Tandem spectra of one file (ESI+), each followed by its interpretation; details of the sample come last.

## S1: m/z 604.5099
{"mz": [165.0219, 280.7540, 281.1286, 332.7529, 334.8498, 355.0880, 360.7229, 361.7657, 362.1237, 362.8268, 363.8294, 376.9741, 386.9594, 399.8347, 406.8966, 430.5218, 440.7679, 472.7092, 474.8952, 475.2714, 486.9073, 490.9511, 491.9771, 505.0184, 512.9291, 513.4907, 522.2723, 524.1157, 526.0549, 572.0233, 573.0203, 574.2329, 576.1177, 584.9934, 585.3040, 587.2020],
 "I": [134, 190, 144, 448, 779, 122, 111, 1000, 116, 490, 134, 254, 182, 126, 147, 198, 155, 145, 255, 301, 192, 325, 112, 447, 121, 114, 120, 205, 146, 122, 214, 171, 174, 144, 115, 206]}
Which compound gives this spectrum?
Reads as inorganic or metal-containing ion. (p = 0.65). Observed at 5.7 min.

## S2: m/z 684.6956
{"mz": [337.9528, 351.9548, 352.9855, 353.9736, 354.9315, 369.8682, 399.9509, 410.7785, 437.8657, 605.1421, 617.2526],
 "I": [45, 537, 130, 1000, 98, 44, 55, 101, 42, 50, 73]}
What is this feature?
Reads as inorganic or metal-containing ion. (p = 0.65). Observed at 4.8 min.

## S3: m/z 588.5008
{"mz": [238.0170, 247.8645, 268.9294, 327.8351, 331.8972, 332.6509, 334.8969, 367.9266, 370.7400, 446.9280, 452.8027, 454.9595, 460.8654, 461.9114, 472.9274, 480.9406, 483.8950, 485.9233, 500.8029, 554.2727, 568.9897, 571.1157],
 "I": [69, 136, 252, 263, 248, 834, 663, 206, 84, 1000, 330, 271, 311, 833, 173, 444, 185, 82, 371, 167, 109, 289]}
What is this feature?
Reads as inorganic or metal-containing ion. (p = 0.65). Observed at 5.8 min.

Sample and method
Species: Fungi
Acquired on: amaZon X
Preparation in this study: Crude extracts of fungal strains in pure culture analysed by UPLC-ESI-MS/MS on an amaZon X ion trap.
This injection: method: UPLC-ESI-MS/MS, amaZon X; setting: root endosphere isolate; material: crude extract of pure fungal culture
Title: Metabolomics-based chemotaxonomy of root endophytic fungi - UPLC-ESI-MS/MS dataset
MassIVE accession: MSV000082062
